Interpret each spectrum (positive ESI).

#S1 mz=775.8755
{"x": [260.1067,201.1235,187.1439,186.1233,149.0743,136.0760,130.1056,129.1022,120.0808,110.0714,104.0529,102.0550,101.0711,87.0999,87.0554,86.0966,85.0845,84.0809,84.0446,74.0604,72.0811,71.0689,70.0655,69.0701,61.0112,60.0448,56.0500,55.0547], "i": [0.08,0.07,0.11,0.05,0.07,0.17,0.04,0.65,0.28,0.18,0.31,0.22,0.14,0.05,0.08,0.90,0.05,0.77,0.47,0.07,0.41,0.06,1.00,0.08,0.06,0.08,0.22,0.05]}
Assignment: Low-mass fragments fit 136.0760 C8H10NO+, 129.1022 C6H13N2O+, 120.0808 C8H10N+, 110.0714 C5H8N3+, 102.0550 C4H8NO2+, 101.0711 C4H9N2O+, 87.0554 C3H7N2O+, 86.0966 C5H12N+, 84.0809 C5H10N+, 84.0446 C4H6NO+, 74.0604 C3H8NO+, 72.0811 C4H10N+, 70.0655 C4H8N+, 69.0701 C5H9+, 60.0448 C2H6NO+, 56.0500 C3H6N+. Often a marker: 136.0760 (tyrosine immonium), 120.0808 (phenylalanine immonium), 110.0714 (histidine immonium); isomers are possible. tR 3.7 min.

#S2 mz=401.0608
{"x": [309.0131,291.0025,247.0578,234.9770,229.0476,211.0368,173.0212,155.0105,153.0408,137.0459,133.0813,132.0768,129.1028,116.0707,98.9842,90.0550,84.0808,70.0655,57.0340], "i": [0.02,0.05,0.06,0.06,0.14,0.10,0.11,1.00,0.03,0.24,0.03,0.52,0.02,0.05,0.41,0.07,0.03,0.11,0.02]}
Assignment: Low-mass fragments fit 137.0459 C5H5N4O+, 116.0707 C5H10NO2+, 90.0550 C3H8NO2+, 70.0655 C4H8N+. Tentative formulas, best first: C12H14N6O8P+ (97% of fragment height). tR 0.4 min.

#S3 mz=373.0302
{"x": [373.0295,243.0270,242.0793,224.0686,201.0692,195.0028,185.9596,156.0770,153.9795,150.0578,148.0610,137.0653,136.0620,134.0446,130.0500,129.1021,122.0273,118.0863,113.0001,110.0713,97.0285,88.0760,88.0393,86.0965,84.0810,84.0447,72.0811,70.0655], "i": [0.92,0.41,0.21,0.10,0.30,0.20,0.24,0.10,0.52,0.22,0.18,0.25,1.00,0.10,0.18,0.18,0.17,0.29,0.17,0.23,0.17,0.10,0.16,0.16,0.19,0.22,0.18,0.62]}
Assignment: Low-mass fragments fit 156.0770 C6H10N3O2+, 136.0620 C5H6N5+, 130.0500 C5H8NO3+, 118.0863 C5H12NO2+, 110.0713 C5H8N3+, 97.0285 C5H5O2+, 88.0760 C4H10NO+, 88.0393 C3H6NO2+, 86.0965 C5H12N+, 84.0810 C5H10N+, 84.0447 C4H6NO+, 72.0811 C4H10N+, 70.0655 C4H8N+. Often a marker: 136.0620 (protonated adenine), 110.0713 (histidine immonium), 84.0810 (lysine or pipecolate immonium); isomers are possible. tR 0.3 min.

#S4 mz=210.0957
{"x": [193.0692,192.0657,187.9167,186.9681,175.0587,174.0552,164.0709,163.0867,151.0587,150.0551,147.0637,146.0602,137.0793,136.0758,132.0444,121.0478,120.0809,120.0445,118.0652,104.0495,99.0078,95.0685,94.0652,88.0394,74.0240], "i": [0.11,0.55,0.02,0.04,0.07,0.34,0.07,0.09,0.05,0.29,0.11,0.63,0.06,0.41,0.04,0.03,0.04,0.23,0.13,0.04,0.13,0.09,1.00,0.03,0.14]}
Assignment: Kynurenine, Nc1ccccc1C(=O)CC(N)C(=O)O; C10H12N2O3, [M+H]+. No standard was run. Likely class: Organooxygen compounds. The selected precursor is its M+1 isotope peak. Confidence 0.93. tR 0.5 min.

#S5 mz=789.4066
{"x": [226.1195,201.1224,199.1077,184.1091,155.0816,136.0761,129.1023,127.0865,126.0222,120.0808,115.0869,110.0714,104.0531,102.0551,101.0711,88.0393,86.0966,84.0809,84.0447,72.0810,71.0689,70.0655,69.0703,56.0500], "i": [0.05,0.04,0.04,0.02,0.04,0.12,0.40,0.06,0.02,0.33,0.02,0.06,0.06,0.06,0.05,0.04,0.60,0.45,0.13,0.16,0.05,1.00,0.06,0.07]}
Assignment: Low-mass fragments fit 136.0761 C8H10NO+, 129.1023 C6H13N2O+, 120.0808 C8H10N+, 110.0714 C5H8N3+, 102.0551 C4H8NO2+, 101.0711 C4H9N2O+, 86.0966 C5H12N+, 84.0809 C5H10N+, 84.0447 C4H6NO+, 72.0810 C4H10N+, 70.0655 C4H8N+, 69.0703 C5H9+, 56.0500 C3H6N+. Often a marker: 120.0808 (phenylalanine immonium), 86.0966 (leucine or isoleucine immonium), 84.0809 (lysine or pipecolate immonium); isomers are possible. tR 3.8 min.

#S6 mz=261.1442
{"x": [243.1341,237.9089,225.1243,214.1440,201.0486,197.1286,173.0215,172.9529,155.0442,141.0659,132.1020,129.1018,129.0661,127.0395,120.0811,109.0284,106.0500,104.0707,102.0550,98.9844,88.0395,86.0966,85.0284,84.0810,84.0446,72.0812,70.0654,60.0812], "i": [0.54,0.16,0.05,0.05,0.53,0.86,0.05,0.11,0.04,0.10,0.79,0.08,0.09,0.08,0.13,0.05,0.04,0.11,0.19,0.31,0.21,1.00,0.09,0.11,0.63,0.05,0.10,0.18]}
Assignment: [M+H]+ of C11H20N2O5; a weak lead is Glu-Leu, CC(C)CC(NC(=O)C(N)CCC(=O)O)C(=O)O or something close to it. Likely class: Carboxylic acids and derivatives. Confidence 0.52. tR 0.7 min.
Candidates for C11H20N2O5 [M+H]+, with the chance of each: Glu-Leu, CC(C)CC(NC(=O)C(N)CCC(=O)O)C(=O)O: 0.41 | something else: 0.59
Fragment ions: 60.0812: C3H10N+ | 70.0654: C4H8N+ | 72.0812: C4H10N+ | 84.0446: C4H6NO+ | 84.0810: C5H10N+ | 85.0284: C4H5O2+ | 86.0966: C5H12N+ | 88.0395: C3H6NO2+ | 102.0550: C4H8NO2+ | 104.0707: C4H10NO2+ | 106.0500: C3H8NO3+ | 109.0284: C6H5O2+ | 120.0811: C8H10N+ | 127.0395: C6H7O3+ | 129.0661: C5H9N2O2+ | 129.1018: C6H13N2O+ | 132.1020: C6H14NO2+ | 141.0659: C6H9N2O2+ | 197.1286: C10H17N2O2+ (loss of CH2O2 + H2O) | 225.1243: C11H17N2O3+ (loss of 2 H2O) | 243.1341: C11H19N2O4+ (loss of H2O)

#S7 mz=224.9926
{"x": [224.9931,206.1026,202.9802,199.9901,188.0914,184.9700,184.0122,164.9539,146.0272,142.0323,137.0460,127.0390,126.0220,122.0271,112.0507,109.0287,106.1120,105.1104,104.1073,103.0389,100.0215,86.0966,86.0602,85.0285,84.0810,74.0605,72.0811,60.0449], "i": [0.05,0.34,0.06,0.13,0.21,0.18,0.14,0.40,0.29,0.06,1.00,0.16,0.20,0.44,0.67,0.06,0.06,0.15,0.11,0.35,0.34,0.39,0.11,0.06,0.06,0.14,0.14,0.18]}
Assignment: Low-mass fragments fit 60.0449 C2H6NO+. tR 0.3 min.

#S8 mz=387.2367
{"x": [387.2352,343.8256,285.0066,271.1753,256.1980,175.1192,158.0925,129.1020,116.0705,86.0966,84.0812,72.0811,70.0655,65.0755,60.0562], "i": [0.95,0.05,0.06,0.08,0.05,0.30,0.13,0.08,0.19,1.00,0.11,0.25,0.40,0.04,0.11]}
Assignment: Low-mass fragments fit 158.0925 C6H12N3O2+, 116.0705 C5H10NO2+, 86.0966 C5H12N+, 84.0812 C5H10N+, 72.0811 C4H10N+, 70.0655 C4H8N+. Often a marker: 86.0966 (leucine or isoleucine immonium), 70.0655 (proline immonium); isomers are possible. tR 0.8 min.

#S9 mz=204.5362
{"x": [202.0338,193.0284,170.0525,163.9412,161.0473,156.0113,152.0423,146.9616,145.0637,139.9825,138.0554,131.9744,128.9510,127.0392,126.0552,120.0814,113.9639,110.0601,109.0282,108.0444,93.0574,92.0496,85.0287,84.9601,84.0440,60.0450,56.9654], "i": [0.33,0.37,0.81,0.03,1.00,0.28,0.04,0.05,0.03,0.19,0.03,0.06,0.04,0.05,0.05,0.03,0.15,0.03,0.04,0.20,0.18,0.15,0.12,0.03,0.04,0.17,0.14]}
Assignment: No annotation. tR 3.6 min.

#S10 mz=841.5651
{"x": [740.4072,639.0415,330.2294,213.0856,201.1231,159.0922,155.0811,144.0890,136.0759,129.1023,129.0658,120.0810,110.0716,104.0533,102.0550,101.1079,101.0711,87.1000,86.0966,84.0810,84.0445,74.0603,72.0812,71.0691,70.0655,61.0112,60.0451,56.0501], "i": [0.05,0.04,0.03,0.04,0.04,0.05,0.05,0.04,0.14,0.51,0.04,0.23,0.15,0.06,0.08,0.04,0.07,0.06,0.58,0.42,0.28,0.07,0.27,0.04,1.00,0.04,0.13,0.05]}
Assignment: Low-mass fragments fit 136.0759 C8H10NO+, 129.1023 C6H13N2O+, 120.0810 C8H10N+, 110.0716 C5H8N3+, 102.0550 C4H8NO2+, 101.0711 C4H9N2O+, 86.0966 C5H12N+, 84.0810 C5H10N+, 84.0445 C4H6NO+, 74.0603 C3H8NO+, 72.0812 C4H10N+, 70.0655 C4H8N+, 60.0451 C2H6NO+. Often a marker: 120.0810 (phenylalanine immonium), 86.0966 (leucine or isoleucine immonium), 84.0810 (lysine or pipecolate immonium); isomers are possible. tR 3.7 min.

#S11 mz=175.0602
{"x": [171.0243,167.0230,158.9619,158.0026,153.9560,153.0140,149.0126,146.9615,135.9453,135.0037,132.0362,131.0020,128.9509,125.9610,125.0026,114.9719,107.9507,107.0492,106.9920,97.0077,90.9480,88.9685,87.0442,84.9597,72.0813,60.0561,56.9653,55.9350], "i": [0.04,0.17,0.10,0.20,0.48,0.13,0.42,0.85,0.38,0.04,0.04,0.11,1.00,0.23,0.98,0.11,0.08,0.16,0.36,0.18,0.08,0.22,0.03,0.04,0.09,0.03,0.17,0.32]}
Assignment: Low-mass fragments fit 107.0492 C7H7O+. tR 1.5 min.

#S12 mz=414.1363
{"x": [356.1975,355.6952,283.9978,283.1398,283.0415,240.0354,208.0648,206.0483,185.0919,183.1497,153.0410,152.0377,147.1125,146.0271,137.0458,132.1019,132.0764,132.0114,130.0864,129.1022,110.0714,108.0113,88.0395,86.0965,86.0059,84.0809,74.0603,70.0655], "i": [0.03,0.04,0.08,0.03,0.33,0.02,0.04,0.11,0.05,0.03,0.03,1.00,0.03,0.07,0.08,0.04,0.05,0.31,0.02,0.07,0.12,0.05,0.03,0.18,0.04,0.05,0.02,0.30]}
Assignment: Low-mass fragments fit 137.0458 C5H5N4O+, 129.1022 C6H13N2O+, 110.0714 C5H8N3+, 86.0965 C5H12N+, 84.0809 C5H10N+, 70.0655 C4H8N+. Often a marker: 86.0965 (leucine or isoleucine immonium), 70.0655 (proline immonium); isomers are possible. tR 0.4 min.

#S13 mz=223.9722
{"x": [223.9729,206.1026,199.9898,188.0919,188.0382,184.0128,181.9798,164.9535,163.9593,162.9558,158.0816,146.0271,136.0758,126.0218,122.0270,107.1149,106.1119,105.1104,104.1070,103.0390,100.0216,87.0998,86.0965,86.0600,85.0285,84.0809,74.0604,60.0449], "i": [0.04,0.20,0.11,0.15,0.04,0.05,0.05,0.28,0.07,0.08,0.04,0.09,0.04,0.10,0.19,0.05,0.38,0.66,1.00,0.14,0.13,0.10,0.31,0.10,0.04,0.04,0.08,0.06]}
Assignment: Unknown. tR 0.3 min.

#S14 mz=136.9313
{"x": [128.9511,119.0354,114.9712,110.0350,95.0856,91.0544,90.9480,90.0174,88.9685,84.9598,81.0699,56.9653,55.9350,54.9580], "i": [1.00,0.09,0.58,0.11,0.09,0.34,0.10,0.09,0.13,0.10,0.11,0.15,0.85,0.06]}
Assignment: Likely inorganic or metal-containing ion. Confidence 0.80. tR 1.3 min.

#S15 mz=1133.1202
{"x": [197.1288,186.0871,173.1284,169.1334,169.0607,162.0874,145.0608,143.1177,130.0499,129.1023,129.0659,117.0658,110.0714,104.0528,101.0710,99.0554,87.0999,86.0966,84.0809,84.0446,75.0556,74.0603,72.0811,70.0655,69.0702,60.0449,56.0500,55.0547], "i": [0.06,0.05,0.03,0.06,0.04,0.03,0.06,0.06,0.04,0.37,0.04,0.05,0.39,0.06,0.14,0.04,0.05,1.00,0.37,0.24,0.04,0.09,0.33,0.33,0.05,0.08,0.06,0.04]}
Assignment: Low-mass fragments fit 145.0608 C5H9N2O3+, 129.1023 C6H13N2O+, 110.0714 C5H8N3+, 101.0710 C4H9N2O+, 86.0966 C5H12N+, 84.0809 C5H10N+, 84.0446 C4H6NO+, 74.0603 C3H8NO+, 72.0811 C4H10N+, 70.0655 C4H8N+, 60.0449 C2H6NO+, 56.0500 C3H6N+. Often a marker: 110.0714 (histidine immonium), 86.0966 (leucine or isoleucine immonium), 84.0809 (lysine or pipecolate immonium); isomers are possible. tR 3.4 min.

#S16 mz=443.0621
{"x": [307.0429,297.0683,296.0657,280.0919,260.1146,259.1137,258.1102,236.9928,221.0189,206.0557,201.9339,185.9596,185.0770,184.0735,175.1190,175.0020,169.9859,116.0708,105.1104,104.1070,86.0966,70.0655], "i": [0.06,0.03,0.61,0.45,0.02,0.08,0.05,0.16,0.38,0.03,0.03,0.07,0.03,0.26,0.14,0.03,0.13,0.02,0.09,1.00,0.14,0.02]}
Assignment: Low-mass fragments fit 104.1070 C5H14NO+, 86.0966 C5H12N+. Often a marker: 104.1070 (choline); isomers are possible. tR 0.3 min.

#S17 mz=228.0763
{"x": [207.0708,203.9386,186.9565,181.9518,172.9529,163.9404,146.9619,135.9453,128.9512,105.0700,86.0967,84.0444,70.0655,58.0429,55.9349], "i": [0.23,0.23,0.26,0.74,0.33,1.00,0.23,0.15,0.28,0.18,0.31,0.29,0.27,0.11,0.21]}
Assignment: Low-mass fragments fit 105.0700 C8H9+, 84.0444 C4H6NO+, 70.0655 C4H8N+. Often a marker: 84.0444 (glutamate or glutamine fragment), 70.0655 (proline immonium); isomers are possible. tR 1.2 min.

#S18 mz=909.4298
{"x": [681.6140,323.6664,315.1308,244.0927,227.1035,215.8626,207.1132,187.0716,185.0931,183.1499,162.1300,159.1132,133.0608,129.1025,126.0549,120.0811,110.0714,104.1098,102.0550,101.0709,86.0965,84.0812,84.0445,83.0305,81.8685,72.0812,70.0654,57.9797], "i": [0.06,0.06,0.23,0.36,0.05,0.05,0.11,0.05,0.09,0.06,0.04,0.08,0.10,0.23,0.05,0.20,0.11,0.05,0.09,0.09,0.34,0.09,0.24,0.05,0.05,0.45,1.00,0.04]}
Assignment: Low-mass fragments fit 159.1132 C7H15N2O2+, 129.1025 C6H13N2O+, 126.0549 C6H8NO2+, 120.0811 C8H10N+, 110.0714 C5H8N3+, 102.0550 C4H8NO2+, 101.0709 C4H9N2O+, 86.0965 C5H12N+, 84.0812 C5H10N+, 84.0445 C4H6NO+, 72.0812 C4H10N+, 70.0654 C4H8N+. Often a marker: 120.0811 (phenylalanine immonium), 86.0965 (leucine or isoleucine immonium), 84.0445 (glutamate or glutamine fragment); isomers are possible. tR 3.0 min.

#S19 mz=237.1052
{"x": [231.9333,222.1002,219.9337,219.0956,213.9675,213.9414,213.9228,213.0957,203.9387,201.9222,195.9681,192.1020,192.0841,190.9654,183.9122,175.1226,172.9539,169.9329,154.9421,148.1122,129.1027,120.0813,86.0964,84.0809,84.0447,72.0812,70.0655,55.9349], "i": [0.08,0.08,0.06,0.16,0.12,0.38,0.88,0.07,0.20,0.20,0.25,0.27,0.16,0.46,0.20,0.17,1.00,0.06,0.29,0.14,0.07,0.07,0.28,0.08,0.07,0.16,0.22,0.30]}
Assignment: Losses from the precursor: H2O to 219.0956, CH3NO to 192.0841. Low-mass fragments fit 148.1122 C10H14N+, 120.0813 C8H10N+, 86.0964 C5H12N+, 84.0809 C5H10N+, 84.0447 C4H6NO+, 72.0812 C4H10N+, 70.0655 C4H8N+. Often a marker: 86.0964 (leucine or isoleucine immonium), 70.0655 (proline immonium); isomers are possible. tR 0.7 min.
